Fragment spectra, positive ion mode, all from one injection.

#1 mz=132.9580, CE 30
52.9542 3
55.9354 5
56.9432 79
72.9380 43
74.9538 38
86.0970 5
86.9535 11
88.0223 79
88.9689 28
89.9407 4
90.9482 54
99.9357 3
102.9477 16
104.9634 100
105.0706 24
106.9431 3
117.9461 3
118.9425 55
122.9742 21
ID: Reads as inorganic or metal-containing ion. tR 1786 s.

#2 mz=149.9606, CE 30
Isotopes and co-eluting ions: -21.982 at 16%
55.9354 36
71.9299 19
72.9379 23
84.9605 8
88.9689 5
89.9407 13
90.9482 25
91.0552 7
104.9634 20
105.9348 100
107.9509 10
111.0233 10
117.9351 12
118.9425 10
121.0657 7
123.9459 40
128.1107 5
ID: Reads as inorganic or metal-containing ion. tR 1786 s.

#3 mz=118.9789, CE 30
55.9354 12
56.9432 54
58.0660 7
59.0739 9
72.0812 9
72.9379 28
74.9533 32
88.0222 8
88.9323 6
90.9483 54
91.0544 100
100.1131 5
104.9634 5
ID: Reads as inorganic or metal-containing ion. tR 1786 s.

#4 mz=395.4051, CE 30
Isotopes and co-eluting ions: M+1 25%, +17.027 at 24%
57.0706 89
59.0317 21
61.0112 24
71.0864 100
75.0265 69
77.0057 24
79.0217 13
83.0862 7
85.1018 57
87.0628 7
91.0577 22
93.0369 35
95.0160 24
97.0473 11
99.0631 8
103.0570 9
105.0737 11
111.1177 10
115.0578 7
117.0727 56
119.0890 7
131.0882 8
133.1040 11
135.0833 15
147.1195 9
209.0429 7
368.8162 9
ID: Fragments with one fitting formula: 111.1177 C8H15+, 85.1018 C6H13+, 83.0862 C6H11+, 71.0864 C5H11+, 57.0706 C4H9+. tR 1787 s.

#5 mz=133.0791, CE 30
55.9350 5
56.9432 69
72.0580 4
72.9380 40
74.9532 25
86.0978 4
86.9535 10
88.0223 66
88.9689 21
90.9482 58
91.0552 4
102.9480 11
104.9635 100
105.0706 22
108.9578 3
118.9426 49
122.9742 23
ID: Ion formula probably C5H13N2S+. Some main peaks are unassigned, so the spectrum may be mixed. The spectrum may be mixed. tR 1787 s.

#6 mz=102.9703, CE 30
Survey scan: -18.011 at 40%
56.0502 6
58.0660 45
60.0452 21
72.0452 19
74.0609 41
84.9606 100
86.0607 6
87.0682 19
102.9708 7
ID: Losses from the precursor: H2O to 84.9606. tR 1787 s.

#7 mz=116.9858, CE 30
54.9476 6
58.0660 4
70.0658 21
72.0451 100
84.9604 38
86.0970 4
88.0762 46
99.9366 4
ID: Losses from the precursor: CH4O to 84.9604. tR 1787 s.

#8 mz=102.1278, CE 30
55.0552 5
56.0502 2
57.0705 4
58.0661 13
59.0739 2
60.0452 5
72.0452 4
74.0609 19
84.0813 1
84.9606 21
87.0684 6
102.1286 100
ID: Ion formula C6H16N+; adduct and structure open. A better scan would help confirm this. tR 1788 s.

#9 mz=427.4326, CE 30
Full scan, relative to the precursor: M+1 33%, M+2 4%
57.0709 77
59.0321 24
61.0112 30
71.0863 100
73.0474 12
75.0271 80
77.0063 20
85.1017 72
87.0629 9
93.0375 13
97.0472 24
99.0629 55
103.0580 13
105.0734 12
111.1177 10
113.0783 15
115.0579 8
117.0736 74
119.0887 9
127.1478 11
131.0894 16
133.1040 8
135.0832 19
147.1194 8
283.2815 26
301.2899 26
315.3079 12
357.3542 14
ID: Fragments with one fitting formula: 111.1177 C8H15+, 85.1017 C6H13+, 71.0863 C5H11+. tR 1789 s.

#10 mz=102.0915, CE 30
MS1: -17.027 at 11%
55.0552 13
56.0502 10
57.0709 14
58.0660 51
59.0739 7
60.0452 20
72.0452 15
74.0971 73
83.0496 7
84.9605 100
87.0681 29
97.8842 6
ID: Ion formula probably C5H12NO+. tR 1789 s.
Peak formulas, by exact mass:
  74.0971 C4H12N+ loss of CO
  72.0452 C3H6NO+ loss of C2H6
  60.0452 C2H6NO+ loss of C3H6
  58.0660 C3H8N+ loss of C2H4O
  57.0709 C4H9+ loss of CH3NO
  56.0502 C3H6N+ loss of C2H6O
  55.0552 C4H7+ loss of CH5NO

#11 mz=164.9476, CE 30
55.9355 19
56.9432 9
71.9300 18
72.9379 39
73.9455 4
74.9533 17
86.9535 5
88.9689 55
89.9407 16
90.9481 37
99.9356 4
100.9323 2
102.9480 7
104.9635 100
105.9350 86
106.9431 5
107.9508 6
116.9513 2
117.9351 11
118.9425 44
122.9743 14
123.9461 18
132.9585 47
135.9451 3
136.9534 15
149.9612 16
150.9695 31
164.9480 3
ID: Probably not a sample metabolite as such: iron adduct ion, FeC2H5O5+. tR 1790 s.

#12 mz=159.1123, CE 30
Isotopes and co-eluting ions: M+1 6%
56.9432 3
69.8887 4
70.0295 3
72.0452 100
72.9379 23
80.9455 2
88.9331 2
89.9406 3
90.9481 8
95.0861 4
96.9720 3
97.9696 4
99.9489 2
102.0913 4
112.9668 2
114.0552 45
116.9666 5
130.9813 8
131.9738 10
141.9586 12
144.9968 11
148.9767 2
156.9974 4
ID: Tentatively N,N-dimethylmorpholine-4-carboxamide, CN(C)C(=O)N1CCOCC1 or a related isomer (C7H14N2O2, [M+H]+). tR 1791 s.
Possible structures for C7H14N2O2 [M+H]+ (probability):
  0.47 N,N-dimethylmorpholine-4-carboxamide, CN(C)C(=O)N1CCOCC1
  0.53 none of these
Peak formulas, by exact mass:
  114.0552 C5H8NO2+ loss of C2H7N
  102.0913 C5H12NO+ loss of C2H3NO
  72.0452 C3H6NO+ loss of C4H9NO

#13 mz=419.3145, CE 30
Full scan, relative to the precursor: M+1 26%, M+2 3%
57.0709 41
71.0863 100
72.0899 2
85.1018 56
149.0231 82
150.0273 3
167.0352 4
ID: Fragments with one fitting formula: 85.1018 C6H13+, 71.0863 C5H11+. tR 1791 s.

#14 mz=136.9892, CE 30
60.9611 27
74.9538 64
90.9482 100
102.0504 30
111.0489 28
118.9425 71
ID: Probably not a sample metabolite as such: iron adduct ion, FeC2H9O3+. tR 1792 s.

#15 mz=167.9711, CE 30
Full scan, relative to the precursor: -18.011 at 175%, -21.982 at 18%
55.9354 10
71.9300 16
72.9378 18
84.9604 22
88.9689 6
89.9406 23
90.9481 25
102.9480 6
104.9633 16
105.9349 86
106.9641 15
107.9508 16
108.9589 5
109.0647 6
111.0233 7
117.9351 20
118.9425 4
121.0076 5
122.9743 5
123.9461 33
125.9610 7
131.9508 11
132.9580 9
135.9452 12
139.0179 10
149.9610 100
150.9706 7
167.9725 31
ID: Reads as inorganic or metal-containing ion. tR 1792 s.

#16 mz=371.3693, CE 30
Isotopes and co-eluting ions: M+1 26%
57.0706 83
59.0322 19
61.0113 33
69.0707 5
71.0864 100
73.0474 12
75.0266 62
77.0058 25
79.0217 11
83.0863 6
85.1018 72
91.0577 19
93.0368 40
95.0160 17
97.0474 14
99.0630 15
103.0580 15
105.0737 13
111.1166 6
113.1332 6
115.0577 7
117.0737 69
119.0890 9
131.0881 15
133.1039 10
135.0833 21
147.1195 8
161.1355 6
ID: Fragments with one fitting formula: 113.1332 C8H17+, 85.1018 C6H13+, 83.0863 C6H11+, 71.0864 C5H11+, 69.0707 C5H9+, 57.0706 C4H9+. tR 1792 s.

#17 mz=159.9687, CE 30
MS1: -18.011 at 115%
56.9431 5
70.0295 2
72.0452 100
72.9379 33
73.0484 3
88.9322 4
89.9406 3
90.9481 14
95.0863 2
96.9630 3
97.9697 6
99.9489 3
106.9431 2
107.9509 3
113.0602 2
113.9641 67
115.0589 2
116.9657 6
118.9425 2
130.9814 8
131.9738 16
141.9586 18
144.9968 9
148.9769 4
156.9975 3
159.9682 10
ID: Reads as inorganic or metal-containing ion. A better scan would help confirm this. tR 1792 s.

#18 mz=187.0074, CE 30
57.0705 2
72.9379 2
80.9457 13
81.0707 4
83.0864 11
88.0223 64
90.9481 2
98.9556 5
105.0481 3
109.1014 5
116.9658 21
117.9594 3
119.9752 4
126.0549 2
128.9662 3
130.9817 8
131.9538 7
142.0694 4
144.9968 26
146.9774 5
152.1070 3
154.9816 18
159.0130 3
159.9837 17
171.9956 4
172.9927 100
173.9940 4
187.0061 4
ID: Unknown. The spectrum may be mixed. tR 1793 s.

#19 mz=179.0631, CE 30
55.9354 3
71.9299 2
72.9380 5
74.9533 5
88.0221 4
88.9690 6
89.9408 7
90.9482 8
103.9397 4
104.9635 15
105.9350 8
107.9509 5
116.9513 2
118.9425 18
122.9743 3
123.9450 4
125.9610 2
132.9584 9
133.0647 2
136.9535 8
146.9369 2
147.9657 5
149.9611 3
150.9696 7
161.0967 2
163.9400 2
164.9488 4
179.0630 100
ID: Reads as inorganic or metal-containing ion. tR 1793 s.

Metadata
Source: Homo sapiens
Mass spectrometer: Agilent 6545 QTOF
Material: breast cancer cells
Extract: 80% methanol
Strain: MDA-MB-231
Genotype: control (empty vector)
Sample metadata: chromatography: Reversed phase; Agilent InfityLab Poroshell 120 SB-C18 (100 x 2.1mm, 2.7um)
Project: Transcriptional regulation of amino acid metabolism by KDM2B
